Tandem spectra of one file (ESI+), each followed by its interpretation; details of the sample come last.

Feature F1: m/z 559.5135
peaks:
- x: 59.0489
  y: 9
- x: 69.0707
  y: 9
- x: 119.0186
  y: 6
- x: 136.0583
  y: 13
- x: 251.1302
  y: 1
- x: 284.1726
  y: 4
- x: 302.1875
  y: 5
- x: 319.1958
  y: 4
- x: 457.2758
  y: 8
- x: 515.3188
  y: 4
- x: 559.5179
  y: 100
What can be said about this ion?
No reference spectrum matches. No formula scored well. Low-mass fragments fit 69.0707 C5H9+, 59.0489 C3H7O+. Observed at 253 s.

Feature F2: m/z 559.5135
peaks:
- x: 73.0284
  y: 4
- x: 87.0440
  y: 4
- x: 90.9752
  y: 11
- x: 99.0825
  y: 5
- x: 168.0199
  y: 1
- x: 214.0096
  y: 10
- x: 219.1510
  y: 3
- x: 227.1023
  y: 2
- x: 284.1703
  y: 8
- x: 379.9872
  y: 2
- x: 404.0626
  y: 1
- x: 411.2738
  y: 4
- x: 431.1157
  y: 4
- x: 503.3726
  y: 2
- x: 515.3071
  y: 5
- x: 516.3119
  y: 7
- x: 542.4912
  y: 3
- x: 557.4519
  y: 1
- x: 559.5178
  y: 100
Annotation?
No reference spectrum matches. No formula scored well. Mass differences fit NH3 to 542.4912. Low-mass fragments fit 87.0440 C4H7O2+, 73.0284 C3H5O2+. Observed at 257 s.

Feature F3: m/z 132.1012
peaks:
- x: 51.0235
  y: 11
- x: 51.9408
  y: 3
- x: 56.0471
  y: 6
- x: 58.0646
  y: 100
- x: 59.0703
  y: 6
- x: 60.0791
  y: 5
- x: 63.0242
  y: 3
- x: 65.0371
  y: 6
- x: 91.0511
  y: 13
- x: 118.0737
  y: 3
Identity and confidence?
The ion is C6H14NO2+. This scan alone may not settle the call. Observed at 257 s.
Candidates, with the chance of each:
- Alanine betaine, CC(C(=O)[O-])[N+](C)(C)C as [M+H]+ (30%)
- (2-methoxy-2-oxoethyl)-trimethylazanium, COC(=O)C[N+](C)(C)C as [M]+ (6%)
- Beta-alanine betaine, C[N+](C)(C)CCC(=O)[O-] as [M+H]+ (4%)
- (3-hydroxy-2-oxopropyl)-trimethylazanium, C[N+](C)(C)CC(=O)CO as [M]+ (3%)
- not listed (57%)
Fragment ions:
- 65.0371: C5H5+
- 60.0791: C3H10N+
- 58.0646: C3H8N+
- 51.0235: C4H3+

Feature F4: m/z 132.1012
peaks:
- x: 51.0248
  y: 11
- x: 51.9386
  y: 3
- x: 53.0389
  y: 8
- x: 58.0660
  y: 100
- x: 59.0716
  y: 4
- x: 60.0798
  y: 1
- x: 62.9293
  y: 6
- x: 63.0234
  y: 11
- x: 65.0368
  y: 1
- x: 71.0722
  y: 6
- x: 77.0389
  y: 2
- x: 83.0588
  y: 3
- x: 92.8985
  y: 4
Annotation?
C6H14NO2+; most likely C6H13NO2 as [M+H]+. No structure assigned. Observed at 259 s.
Candidates, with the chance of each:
- Alanine betaine, CC(C(=O)[O-])[N+](C)(C)C as [M+H]+ (32%)
- (2-methoxy-2-oxoethyl)-trimethylazanium, COC(=O)C[N+](C)(C)C as [M]+ (7%)
- Beta-alanine betaine, C[N+](C)(C)CCC(=O)[O-] as [M+H]+ (4%)
- (3-hydroxy-2-oxopropyl)-trimethylazanium, C[N+](C)(C)CC(=O)CO as [M]+ (4%)
- not listed (53%)
Fragment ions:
- 63.0234: C5H3+
- 58.0660: C3H8N+
- 53.0389: C4H5+

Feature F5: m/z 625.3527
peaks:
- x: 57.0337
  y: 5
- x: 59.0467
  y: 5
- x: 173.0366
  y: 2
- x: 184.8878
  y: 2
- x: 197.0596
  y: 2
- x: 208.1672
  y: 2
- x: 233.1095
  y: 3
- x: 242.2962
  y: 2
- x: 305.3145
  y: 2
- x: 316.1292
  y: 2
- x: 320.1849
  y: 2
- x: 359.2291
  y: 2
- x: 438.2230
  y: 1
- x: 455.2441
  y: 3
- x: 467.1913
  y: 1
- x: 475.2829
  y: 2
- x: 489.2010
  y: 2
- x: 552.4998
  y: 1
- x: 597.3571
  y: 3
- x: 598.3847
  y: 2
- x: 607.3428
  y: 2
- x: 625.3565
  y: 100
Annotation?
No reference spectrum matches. No formula scored well. Mass differences fit H2O to 607.3428, CO to 597.3571. Low-mass fragments fit 57.0337 C3H5O+. Observed at 260 s.

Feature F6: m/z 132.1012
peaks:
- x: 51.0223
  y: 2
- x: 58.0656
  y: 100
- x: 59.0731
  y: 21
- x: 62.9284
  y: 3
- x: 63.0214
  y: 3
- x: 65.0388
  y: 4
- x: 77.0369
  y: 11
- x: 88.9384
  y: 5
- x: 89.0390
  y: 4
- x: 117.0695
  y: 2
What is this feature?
The ion is C6H14NO2+. This scan alone may not settle the call. Observed at 263 s.
Candidates, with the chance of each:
- Alanine betaine, CC(C(=O)[O-])[N+](C)(C)C as [M+H]+ (30%)
- (2-methoxy-2-oxoethyl)-trimethylazanium, COC(=O)C[N+](C)(C)C as [M]+ (6%)
- Beta-alanine betaine, C[N+](C)(C)CCC(=O)[O-] as [M+H]+ (4%)
- (3-hydroxy-2-oxopropyl)-trimethylazanium, C[N+](C)(C)CC(=O)CO as [M]+ (3%)
- not listed (57%)
Fragment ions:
- 65.0388: C5H5+
- 58.0656: C3H8N+

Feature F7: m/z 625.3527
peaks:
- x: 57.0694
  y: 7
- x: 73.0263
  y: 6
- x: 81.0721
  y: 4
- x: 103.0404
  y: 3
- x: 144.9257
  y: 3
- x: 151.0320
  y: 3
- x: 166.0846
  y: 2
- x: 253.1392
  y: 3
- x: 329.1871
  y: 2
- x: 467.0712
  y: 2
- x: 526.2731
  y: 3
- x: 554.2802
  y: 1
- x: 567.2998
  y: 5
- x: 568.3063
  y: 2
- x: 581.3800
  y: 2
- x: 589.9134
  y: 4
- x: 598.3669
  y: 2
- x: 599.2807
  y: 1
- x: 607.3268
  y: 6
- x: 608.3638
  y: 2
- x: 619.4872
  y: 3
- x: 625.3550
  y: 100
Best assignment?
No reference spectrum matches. No formula scored well. Low-mass fragments fit 73.0263 C3H5O2+, 57.0694 C4H9+. Observed at 265 s.

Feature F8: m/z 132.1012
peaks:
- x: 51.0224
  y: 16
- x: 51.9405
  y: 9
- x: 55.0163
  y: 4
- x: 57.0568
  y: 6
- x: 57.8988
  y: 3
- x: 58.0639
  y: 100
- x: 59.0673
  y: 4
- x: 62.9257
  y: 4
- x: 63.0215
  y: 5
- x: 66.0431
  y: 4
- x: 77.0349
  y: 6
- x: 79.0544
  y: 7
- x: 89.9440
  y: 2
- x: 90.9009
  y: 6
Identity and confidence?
C6H14NO2+; most likely C6H13NO2 as [M+H]+. No structure assigned. Observed at 266 s.
Candidates, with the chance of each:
- Alanine betaine, CC(C(=O)[O-])[N+](C)(C)C as [M+H]+ (32%)
- (2-methoxy-2-oxoethyl)-trimethylazanium, COC(=O)C[N+](C)(C)C as [M]+ (7%)
- Beta-alanine betaine, C[N+](C)(C)CCC(=O)[O-] as [M+H]+ (4%)
- (3-hydroxy-2-oxopropyl)-trimethylazanium, C[N+](C)(C)CC(=O)CO as [M]+ (4%)
- not listed (53%)
Fragment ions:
- 79.0544: C6H7+
- 63.0215: C5H3+
- 58.0639: C3H8N+
- 55.0163: C3H3O+
- 51.0224: C4H3+

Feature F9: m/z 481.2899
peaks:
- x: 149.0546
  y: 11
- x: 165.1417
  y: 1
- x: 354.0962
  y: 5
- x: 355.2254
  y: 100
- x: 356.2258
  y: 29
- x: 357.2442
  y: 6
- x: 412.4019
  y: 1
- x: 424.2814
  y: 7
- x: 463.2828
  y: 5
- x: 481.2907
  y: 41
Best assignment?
C28H42NaO5+; most likely C28H42O5 as [M+Na]+. No structure assigned. Observed at 266 s.
Candidates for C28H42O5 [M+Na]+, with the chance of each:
- Chaxine B, CC(C)C(C)C=CC(C)C1CCC2C(=CC(=O)OC3(C)CCC(O)CC3=O)C(=O)CCC21C (30%)
- CC(C)C(C)C=CC(C)C1CCC2C(=CC(=O)OC3CCC(C)(O)C(=O)C3)C(=O)CCC21C (5%)
- not listed (65%)
Fragment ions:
- 481.2907: C28H42NaO5+ (precursor)
- 463.2828: C28H40NaO4+
- 357.2442: C23H33O3+

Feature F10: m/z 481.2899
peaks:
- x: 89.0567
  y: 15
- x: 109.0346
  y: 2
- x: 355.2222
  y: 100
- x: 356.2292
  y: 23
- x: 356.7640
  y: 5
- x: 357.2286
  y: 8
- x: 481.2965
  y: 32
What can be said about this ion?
C28H42NaO5+; most likely C28H42O5 as [M+Na]+. No structure assigned. Observed at 267 s.
Candidates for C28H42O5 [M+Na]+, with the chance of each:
- Chaxine B, CC(C)C(C)C=CC(C)C1CCC2C(=CC(=O)OC3(C)CCC(O)CC3=O)C(=O)CCC21C (30%)
- CC(C)C(C)C=CC(C)C1CCC2C(=CC(=O)OC3CCC(C)(O)C(=O)C3)C(=O)CCC21C (5%)
- not listed (65%)

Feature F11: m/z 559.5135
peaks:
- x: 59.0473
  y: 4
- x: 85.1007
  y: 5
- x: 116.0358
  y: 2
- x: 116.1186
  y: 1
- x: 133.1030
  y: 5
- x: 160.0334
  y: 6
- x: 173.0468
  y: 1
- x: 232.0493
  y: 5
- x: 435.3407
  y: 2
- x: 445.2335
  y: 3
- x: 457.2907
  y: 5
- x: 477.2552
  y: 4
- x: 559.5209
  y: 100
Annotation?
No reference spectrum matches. No formula scored well. Low-mass fragments fit 116.1186 C5H14N3+, 85.1007 C6H13+, 59.0473 C3H7O+. Observed at 267 s.

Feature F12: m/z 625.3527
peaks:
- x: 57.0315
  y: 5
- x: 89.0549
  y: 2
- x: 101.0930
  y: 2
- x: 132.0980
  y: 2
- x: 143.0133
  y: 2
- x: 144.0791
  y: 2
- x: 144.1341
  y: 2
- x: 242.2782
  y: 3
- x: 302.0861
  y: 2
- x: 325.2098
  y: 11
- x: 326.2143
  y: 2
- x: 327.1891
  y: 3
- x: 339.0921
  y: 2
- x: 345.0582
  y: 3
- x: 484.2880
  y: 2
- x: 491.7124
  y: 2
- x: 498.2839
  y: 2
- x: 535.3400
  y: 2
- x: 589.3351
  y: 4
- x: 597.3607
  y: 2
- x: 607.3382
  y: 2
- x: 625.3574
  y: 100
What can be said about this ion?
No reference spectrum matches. No formula scored well. Mass differences fit H2O to 607.3382, CO to 597.3607, 2 H2O to 589.3351. Low-mass fragments fit 57.0315 C3H5O+. Observed at 269 s.

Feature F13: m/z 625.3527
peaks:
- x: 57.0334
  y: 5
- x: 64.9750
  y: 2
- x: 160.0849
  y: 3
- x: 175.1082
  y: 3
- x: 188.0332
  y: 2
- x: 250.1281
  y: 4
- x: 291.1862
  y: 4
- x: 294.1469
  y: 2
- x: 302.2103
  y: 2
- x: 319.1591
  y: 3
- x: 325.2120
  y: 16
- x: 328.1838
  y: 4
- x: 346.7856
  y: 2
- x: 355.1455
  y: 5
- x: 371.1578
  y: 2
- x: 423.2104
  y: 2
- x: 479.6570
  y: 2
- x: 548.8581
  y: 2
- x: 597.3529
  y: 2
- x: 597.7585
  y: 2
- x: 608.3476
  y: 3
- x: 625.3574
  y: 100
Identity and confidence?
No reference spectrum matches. No formula scored well. Low-mass fragments fit 57.0334 C3H5O+. Observed at 270 s.

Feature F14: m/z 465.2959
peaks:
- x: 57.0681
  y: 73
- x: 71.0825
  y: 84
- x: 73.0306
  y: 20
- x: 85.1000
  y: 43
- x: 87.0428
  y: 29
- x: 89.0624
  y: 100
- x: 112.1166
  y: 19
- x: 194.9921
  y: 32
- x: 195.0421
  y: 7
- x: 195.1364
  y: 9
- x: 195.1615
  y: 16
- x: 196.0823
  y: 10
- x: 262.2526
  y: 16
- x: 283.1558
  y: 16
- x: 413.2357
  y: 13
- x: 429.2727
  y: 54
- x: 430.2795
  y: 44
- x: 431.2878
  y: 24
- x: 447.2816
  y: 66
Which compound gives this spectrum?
Tentative composition C23H46O7P+. Observed at 271 s.

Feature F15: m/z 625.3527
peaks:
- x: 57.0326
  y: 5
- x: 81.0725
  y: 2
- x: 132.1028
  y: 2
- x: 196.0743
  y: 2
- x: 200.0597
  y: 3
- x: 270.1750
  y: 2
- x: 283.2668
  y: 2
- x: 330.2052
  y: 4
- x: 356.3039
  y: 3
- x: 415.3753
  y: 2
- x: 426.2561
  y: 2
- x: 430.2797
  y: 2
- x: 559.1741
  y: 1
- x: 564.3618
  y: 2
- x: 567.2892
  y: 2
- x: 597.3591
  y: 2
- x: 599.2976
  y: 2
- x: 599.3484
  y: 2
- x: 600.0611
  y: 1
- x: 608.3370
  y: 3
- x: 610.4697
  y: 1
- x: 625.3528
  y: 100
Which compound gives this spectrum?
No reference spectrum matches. No formula scored well. Mass differences fit CO to 597.3591. Low-mass fragments fit 57.0326 C3H5O+. Observed at 273 s.

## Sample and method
Organisms in the study include: Scopulariopsis sp, Beauveria sp.
Mass spectrometer: 6545 Quadrupole Time-of-Flight
Study design: Extracts of many fungi co-isolated from a mullet fish gut were compared by GNPS molecular networking to find producers of scopularide lipodepsipeptides. The runs are extracts of different fungal isolates, with no replicated comparison groups.
Strain: CMB-F112
Material: fungal culture extract
Extract: ethyl acetate
Data set: FISH LIBRARY Lipodepsipeptides
